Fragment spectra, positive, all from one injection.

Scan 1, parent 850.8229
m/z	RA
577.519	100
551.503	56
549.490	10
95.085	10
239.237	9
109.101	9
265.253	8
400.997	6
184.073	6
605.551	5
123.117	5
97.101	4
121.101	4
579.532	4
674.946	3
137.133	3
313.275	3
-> Best ion formula, uncertain: C54H108NO5+. This scan alone may not settle the call. Some main peaks are unassigned, so the spectrum may be mixed. Retention 4358 s.

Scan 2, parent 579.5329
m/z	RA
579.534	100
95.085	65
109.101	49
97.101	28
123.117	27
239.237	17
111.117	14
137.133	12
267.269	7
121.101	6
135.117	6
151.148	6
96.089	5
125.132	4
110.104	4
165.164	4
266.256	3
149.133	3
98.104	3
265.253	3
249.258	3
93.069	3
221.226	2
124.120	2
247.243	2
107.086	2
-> Best ion formula, uncertain: C37H71O4+. Retention 4375 s.
Fragment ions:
  93.069: C7H9+
  95.085: C7H11+
  97.101: C7H13+
  109.101: C8H13+
  111.117: C8H15+
  121.101: C9H13+
  123.117: C9H15+
  125.132: C9H17+
  135.117: C10H15+
  137.133: C10H17+
  149.133: C11H17+
  151.148: C11H19+
  165.164: C12H21+
  239.237: C16H31O+
  249.258: C18H33+
  265.253: C18H33O+
  267.269: C18H35O+
  579.534: C37H71O4+ (precursor)

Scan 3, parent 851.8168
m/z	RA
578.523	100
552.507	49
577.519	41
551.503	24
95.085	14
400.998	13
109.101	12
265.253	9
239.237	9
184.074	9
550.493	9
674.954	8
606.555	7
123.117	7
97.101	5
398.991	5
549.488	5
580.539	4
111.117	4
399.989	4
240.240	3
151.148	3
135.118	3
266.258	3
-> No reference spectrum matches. Formula: undetermined. By mass alone: 123.117 C9H15+, 109.101 C8H13+, 97.101 C7H13+, 95.085 C7H11+. Retention 4349 s.

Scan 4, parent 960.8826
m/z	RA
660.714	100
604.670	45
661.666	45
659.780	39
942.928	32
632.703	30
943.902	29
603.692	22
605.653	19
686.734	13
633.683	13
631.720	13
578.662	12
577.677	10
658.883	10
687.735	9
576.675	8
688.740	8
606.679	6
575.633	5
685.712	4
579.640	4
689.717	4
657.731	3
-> Best ion formula, uncertain: C61H116NO6+. The selected precursor is its M+2 isotope peak. Retention 4354 s.

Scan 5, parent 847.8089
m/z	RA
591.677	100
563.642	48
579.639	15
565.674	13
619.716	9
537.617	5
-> Best ion formula, uncertain: C55H107O5+. This scan alone may not settle the call. Retention 4378 s.

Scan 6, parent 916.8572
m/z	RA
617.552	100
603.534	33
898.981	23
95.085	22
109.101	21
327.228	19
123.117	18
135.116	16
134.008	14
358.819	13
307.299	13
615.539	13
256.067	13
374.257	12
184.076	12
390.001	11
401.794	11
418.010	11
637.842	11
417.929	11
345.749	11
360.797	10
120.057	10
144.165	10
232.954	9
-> Best ion formula, uncertain: C59H112NO5+. Retention 4368 s.

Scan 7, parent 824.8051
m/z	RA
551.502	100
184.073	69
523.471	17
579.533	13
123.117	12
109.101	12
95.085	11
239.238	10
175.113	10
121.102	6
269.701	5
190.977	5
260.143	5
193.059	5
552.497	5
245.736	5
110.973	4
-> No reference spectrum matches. Formula: undetermined. By mass alone: 123.117 C9H15+, 109.101 C8H13+, 95.085 C7H11+. Retention 4367 s.

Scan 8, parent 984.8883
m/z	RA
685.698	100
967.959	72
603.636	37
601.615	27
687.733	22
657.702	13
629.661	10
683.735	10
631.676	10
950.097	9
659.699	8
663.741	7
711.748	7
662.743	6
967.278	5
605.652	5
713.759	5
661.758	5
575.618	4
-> Ion formula C63H118NO6+; adduct and structure open. This scan alone may not settle the call. Retention 4359 s.

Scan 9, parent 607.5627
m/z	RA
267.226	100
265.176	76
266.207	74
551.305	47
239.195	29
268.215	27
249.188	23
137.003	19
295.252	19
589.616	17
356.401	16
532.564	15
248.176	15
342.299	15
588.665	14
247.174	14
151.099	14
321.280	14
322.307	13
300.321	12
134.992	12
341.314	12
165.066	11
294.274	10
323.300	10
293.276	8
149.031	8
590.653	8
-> Best ion formula, uncertain: C39H75O4+. This scan alone may not settle the call. Retention 4360 s.

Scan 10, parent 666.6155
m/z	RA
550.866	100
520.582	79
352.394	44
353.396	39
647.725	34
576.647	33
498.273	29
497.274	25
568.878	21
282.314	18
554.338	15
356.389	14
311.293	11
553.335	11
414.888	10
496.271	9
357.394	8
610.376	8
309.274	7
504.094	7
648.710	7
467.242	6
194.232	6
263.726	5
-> Ion formula C45H80NO2+; adduct and structure open. This scan alone may not settle the call. Retention 4361 s.

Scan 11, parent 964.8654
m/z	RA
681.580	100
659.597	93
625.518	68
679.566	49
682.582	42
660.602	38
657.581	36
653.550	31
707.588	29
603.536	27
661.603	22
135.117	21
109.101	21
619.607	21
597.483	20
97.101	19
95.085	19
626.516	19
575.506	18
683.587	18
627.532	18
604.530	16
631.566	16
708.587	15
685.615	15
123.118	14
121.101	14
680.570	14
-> Best ion formula, uncertain: C63H114NO5+. This scan alone may not settle the call. Retention 4363 s.
Fragment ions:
  95.085: C7H11+
  97.101: C7H13+
  109.101: C8H13+
  121.101: C9H13+
  123.118: C9H15+
  135.117: C10H15+
  603.536: C39H71O4+
  604.530: C38H70NO4+
  619.607: C44H77N+•
  625.518: C41H69O4+
  626.516: C40H68NO4+
  627.532: C41H71O4+
  631.566: C41H75O4+
  653.550: C43H73O4+
  657.581: C43H77O4+
  659.597: C43H79O4+
  679.566: C45H75O4+
  681.580: C45H77O4+
  685.615: C45H81O4+
  707.588: C46H77NO4+•

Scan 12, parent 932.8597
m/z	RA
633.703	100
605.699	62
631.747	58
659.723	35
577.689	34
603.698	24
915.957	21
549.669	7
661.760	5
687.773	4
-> Best ion formula, uncertain: C59H114NO6+. This scan alone may not settle the call. Retention 4355 s.

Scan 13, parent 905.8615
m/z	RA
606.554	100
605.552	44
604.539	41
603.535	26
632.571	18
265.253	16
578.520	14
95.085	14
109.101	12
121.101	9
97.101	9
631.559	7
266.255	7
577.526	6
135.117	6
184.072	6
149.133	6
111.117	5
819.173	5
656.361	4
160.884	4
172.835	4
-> Best ion formula, uncertain: C57H113N2O5+. This scan alone may not settle the call. Retention 4381 s.

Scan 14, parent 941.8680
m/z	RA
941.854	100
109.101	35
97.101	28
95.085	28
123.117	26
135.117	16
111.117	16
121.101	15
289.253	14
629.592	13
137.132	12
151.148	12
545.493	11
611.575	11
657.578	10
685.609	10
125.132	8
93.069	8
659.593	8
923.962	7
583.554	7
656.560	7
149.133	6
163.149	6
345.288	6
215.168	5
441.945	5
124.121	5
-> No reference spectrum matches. Formula: undetermined. By mass alone: 163.149 C12H19+, 151.148 C11H19+, 149.133 C11H17+, 137.132 C10H17+, 135.117 C10H15+, 125.132 C9H17+, 123.117 C9H15+, 121.101 C9H13+, 111.117 C8H15+, 109.101 C8H13+, 97.101 C7H13+, 95.085 C7H11+. Retention 4365 s.

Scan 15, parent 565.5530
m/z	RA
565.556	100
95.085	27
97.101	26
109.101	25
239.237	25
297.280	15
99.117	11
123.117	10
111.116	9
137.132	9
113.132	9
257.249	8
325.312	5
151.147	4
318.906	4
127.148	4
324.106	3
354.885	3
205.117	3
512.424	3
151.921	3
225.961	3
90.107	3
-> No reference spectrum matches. Candidate ion formulas, none certain: C37H73O3+ 0.85. Top candidate: [M+H]+ of C37H72O3. Under C37H73O3+: fragment formulas: 325.312 C21H41O2+, 297.280 C19H37O2+, 257.249 C16H33O2+, 239.237 C16H31O+, 137.132 C10H17+, 127.148 C9H19+, 123.117 C9H15+, 113.132 C8H17+, 111.116 C8H15+, 109.101 C8H13+, 99.117 C7H15+, 97.101 C7H13+, 95.085 C7H11+. Retention 4384 s.

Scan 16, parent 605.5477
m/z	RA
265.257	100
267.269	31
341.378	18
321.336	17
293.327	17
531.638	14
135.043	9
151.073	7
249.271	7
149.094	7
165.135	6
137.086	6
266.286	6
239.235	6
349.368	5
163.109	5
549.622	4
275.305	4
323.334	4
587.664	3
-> Best ion formula, uncertain: C39H73O4+. Some main peaks are unassigned, so the spectrum may be mixed. Retention 4352 s.

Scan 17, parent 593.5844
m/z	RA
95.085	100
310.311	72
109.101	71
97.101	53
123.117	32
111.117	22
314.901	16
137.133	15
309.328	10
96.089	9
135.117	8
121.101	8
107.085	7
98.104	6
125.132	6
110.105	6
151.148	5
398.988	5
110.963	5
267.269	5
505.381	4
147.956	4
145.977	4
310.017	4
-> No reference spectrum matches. Formula: undetermined. By mass alone: 151.148 C11H19+, 137.133 C10H17+, 135.117 C10H15+, 125.132 C9H17+, 123.117 C9H15+, 121.101 C9H13+, 111.117 C8H15+, 109.101 C8H13+, 107.085 C8H11+, 97.101 C7H13+, 95.085 C7H11+. Retention 4369 s.

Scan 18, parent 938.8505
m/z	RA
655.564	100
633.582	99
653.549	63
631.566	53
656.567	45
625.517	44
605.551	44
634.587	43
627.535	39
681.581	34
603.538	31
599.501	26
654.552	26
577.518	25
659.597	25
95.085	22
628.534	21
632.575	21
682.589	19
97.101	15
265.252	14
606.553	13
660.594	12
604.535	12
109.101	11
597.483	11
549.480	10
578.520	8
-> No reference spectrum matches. Formula: undetermined. By mass alone: 109.101 C8H13+, 97.101 C7H13+, 95.085 C7H11+. Retention 4362 s.

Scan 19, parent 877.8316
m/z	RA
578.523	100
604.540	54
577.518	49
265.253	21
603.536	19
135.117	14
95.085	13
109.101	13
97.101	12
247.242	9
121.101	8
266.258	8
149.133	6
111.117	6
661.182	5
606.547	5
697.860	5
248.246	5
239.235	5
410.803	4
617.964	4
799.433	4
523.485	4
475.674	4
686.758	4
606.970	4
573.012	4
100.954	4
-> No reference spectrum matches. Formula: undetermined. By mass alone: 149.133 C11H17+, 135.117 C10H15+, 121.101 C9H13+, 111.117 C8H15+, 109.101 C8H13+, 97.101 C7H13+, 95.085 C7H11+. Retention 4352 s.

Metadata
Organism or sample type: Homo sapiens
Instrument: LTQ Orbitrap Velos
Study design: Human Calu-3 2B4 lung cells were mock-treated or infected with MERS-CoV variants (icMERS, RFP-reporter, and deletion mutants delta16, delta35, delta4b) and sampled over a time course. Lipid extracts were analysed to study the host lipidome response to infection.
Method: lipidomics, positive mode
Material: Calu-3 2B4 cells
Time: 12 hours
Treatment: MERS-CoV delta4b mutant infection
Dataset: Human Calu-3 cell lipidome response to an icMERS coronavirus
